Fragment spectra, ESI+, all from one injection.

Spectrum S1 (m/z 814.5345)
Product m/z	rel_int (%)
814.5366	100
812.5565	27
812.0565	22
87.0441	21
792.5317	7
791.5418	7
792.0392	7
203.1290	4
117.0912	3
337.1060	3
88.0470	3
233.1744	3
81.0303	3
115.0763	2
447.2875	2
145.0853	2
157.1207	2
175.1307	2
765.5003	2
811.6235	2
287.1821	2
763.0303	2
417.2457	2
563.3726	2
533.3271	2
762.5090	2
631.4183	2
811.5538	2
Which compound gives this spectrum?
Fragments with one fitting formula: 117.0912 C6H13O2+, 87.0441 C4H7O2+. No confident formula. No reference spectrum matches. Elutes at 542 s.

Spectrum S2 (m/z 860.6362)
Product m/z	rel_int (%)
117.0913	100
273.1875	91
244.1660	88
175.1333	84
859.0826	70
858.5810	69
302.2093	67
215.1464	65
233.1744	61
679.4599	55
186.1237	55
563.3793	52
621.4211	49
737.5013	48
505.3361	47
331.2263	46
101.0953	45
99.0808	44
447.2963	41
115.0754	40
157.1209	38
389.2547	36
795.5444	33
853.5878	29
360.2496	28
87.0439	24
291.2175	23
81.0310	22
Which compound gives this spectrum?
Fragments with one fitting formula: 117.0913 C6H13O2+, 115.0754 C6H11O2+, 99.0808 C6H11O+, 87.0439 C4H7O2+. No confident formula. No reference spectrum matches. Elutes at 549 s.

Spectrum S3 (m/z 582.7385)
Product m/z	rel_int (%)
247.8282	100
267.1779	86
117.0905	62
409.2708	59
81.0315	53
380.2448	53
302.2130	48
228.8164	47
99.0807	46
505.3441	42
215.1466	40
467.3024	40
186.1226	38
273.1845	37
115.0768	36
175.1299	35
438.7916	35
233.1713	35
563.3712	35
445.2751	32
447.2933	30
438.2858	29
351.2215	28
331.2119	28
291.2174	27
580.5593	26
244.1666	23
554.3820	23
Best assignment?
Fragments with one fitting formula: 117.0905 C6H13O2+, 99.0807 C6H11O+. No confident formula. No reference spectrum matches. Elutes at 547 s.

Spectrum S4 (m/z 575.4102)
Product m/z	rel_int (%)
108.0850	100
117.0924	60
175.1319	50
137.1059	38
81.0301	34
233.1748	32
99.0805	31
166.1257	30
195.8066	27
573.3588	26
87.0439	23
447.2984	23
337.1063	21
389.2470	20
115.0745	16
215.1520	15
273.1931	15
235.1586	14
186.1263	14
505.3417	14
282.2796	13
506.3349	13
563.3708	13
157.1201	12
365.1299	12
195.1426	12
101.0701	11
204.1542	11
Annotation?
Fragments with one fitting formula: 99.0805 C6H11O+, 87.0439 C4H7O2+. No confident formula. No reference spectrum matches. Elutes at 549 s.

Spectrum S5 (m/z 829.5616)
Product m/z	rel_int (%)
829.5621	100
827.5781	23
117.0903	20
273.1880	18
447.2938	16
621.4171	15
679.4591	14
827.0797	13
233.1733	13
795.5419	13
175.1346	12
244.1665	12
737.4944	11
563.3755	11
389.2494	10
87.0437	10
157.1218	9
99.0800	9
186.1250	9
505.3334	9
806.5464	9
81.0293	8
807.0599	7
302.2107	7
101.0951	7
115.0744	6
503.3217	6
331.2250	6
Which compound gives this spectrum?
Fragments with one fitting formula: 157.1218 C9H17O2+, 99.0800 C6H11O+, 87.0437 C4H7O2+. No confident formula. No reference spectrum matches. Elutes at 542 s.

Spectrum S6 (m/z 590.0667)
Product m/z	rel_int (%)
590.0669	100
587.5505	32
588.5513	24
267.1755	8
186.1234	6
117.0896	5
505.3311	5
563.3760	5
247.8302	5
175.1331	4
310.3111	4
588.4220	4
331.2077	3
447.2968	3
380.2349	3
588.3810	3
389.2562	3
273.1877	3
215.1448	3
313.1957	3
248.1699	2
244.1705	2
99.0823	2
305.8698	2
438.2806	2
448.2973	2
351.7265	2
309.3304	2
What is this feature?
Likely inorganic or metal-containing ion. This scan alone may not settle the call. Elutes at 547 s.

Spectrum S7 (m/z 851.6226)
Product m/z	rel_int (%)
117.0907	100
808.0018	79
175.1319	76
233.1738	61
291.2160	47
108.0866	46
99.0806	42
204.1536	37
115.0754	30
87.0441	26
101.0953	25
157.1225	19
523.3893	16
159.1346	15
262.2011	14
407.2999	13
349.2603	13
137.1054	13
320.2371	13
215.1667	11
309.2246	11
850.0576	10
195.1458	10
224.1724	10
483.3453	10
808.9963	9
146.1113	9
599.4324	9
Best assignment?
Fragments with one fitting formula: 157.1225 C9H17O2+, 117.0907 C6H13O2+, 115.0754 C6H11O2+, 99.0806 C6H11O+, 87.0441 C4H7O2+. No confident formula. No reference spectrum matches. Elutes at 547 s.

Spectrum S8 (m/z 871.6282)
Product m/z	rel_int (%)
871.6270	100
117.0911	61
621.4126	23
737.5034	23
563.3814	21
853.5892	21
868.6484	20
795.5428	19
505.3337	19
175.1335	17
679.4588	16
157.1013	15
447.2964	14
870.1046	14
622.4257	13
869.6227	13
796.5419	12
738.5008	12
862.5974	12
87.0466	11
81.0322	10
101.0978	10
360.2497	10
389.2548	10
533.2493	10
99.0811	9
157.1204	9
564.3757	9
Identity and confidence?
Fragments with one fitting formula: 157.1013 C12H13+, 117.0911 C6H13O2+. No confident formula. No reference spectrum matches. Elutes at 544 s.

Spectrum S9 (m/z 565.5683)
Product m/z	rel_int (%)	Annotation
565.5663	100	precursor
310.3103	62	C20H40NO+
282.2795	54	C18H36NO+
299.3053	16	C18H39N2O+
283.2832	14
281.2960	12
327.3378	12	C20H43N2O+
311.3136	11
309.3269	9	C20H41N2+
328.3388	4
300.3084	3
563.4228	2
438.2821	1
312.3138	1
Best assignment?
[M+H]+ of C36H72N2O2; probably N-[2-(hexadecanoylamino)ethyl]octadecanamide, CCCCCCCCCCCCCCCCCC(=O)NCCNC(=O)CCCCCCCCCCCCCCC or a near isomer. Class: Fatty Acyls. Elutes at 542 s.
Chance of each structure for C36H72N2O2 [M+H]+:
  N-[2-(hexadecanoylamino)ethyl]octadecanamide, CCCCCCCCCCCCCCCCCC(=O)NCCNC(=O)CCCCCCCCCCCCCCC (0.73)
  other (0.27)

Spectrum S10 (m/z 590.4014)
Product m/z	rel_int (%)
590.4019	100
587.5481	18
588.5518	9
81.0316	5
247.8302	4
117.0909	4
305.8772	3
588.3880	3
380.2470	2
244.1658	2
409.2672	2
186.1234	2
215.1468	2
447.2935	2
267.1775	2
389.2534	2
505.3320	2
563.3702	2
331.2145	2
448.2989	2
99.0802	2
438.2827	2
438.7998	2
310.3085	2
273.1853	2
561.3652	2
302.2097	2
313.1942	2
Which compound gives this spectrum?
Fragments with one fitting formula: 117.0909 C6H13O2+, 99.0802 C6H11O+. No confident formula. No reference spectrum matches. Elutes at 548 s.

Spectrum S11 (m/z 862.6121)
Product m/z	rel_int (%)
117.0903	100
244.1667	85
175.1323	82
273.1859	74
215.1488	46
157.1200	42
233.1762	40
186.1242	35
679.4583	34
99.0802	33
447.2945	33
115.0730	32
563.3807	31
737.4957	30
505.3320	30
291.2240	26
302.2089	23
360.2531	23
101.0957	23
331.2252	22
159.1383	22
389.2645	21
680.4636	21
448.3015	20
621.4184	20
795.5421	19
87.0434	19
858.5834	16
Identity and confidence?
Fragments with one fitting formula: 159.1383 C9H19O2+, 101.0957 C6H13O+, 99.0802 C6H11O+, 87.0434 C4H7O2+. No confident formula. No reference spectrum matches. Elutes at 545 s.

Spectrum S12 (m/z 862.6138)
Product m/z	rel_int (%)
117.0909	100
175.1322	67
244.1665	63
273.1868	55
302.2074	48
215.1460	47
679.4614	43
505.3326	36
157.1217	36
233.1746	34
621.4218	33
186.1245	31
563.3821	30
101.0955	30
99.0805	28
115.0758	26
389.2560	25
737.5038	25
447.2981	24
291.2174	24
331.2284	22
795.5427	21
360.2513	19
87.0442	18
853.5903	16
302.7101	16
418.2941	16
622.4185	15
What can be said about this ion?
Fragments with one fitting formula: 157.1217 C9H17O2+, 117.0909 C6H13O2+, 115.0758 C6H11O2+, 99.0805 C6H11O+, 87.0442 C4H7O2+. No confident formula. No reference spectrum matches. Elutes at 546 s.

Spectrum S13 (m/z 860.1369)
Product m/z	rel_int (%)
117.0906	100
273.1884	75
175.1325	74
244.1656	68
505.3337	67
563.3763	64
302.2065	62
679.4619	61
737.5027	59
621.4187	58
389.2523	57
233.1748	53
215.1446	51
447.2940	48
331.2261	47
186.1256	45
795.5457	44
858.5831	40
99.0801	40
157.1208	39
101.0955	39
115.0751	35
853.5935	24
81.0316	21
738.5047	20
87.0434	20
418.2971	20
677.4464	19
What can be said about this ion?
Fragments with one fitting formula: 117.0906 C6H13O2+, 115.0751 C6H11O2+, 99.0801 C6H11O+, 87.0434 C4H7O2+. No confident formula. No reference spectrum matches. Elutes at 548 s.

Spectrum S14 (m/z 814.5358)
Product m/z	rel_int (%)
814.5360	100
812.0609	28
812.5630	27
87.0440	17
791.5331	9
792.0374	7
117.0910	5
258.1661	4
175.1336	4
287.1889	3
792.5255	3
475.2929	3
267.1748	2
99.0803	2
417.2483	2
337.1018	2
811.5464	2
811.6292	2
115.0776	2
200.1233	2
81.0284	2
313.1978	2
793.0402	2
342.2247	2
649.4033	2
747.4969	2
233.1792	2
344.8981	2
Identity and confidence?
Fragments with one fitting formula: 117.0910 C6H13O2+, 99.0803 C6H11O+, 87.0440 C4H7O2+. No confident formula. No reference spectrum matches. Elutes at 541 s.

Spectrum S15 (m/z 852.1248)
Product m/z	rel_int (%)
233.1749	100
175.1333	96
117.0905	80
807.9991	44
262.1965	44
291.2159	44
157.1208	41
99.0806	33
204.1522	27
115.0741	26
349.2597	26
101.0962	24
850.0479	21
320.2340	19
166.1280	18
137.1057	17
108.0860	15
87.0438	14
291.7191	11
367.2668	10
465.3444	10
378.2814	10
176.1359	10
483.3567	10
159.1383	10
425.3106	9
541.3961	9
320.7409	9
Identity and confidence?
Fragments with one fitting formula: 159.1383 C9H19O2+, 117.0905 C6H13O2+, 101.0962 C6H13O+, 99.0806 C6H11O+, 87.0438 C4H7O2+. No confident formula. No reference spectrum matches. Elutes at 547 s.

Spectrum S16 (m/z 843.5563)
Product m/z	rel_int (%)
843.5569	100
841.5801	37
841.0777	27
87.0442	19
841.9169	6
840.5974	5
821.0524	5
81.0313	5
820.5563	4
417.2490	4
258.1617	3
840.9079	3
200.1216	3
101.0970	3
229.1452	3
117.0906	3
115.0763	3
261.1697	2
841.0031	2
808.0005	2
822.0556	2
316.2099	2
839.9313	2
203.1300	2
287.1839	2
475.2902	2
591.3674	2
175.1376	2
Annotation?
Fragments with one fitting formula: 117.0906 C6H13O2+, 87.0442 C4H7O2+. No confident formula. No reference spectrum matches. Elutes at 550 s.

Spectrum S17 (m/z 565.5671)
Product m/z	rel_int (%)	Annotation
565.5676	100	precursor
282.2795	60	C18H36NO+
310.3106	59	C20H40NO+
299.3062	13	C18H39N2O+
311.3142	12
327.3366	11	C20H43N2O+
283.2830	11
281.2944	10	C18H37N2+
309.3258	9	C20H41N2+
300.3063	3
328.3394	3
284.2875	1
Best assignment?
[M+H]+ of C36H72N2O2; probably N-[2-(hexadecanoylamino)ethyl]octadecanamide, CCCCCCCCCCCCCCCCCC(=O)NCCNC(=O)CCCCCCCCCCCCCCC or a near isomer. Class: Fatty Acyls. Elutes at 541 s.
Chance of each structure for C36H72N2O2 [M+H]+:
  N-[2-(hexadecanoylamino)ethyl]octadecanamide, CCCCCCCCCCCCCCCCCC(=O)NCCNC(=O)CCCCCCCCCCCCCCC (0.73)
  other (0.27)

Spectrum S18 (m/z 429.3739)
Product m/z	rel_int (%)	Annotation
429.3728	100	precursor
165.0907	71	C10H13O2+
427.3050	27
163.1132	10
177.0894	8
191.1048	7
166.0955	7
137.0959	6	C9H13O+
289.2120	5
151.0776	5
165.0475	5
149.0963	5	C10H13O+
187.1487	5	C14H19+
178.0958	4
135.0803	4	C9H11O+
219.1391	3
167.0746	3
189.1289	3
247.1706	3
253.2008	3
414.3079	3
150.1052	3
205.1187	3
317.2481	3	C21H33O2+
360.3046	3
85.1077	3
76.9254	3
393.8962	3
Which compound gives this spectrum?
The ion is C29H49O2+. This scan alone may not settle the call. Elutes at 544 s.

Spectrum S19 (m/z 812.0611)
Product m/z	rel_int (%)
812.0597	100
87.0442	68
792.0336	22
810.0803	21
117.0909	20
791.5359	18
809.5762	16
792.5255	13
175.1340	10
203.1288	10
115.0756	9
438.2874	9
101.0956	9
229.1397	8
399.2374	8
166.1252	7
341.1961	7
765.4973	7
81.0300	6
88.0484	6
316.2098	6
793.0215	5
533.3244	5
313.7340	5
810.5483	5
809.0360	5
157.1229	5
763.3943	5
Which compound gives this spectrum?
Fragments with one fitting formula: 117.0909 C6H13O2+, 115.0756 C6H11O2+, 101.0956 C6H13O+, 87.0442 C4H7O2+. No confident formula. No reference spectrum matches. Elutes at 542 s.

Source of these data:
Sample origin: Homo sapiens
Mass spectrometer: maXis
Material: feces
Study: Danone fermentation study
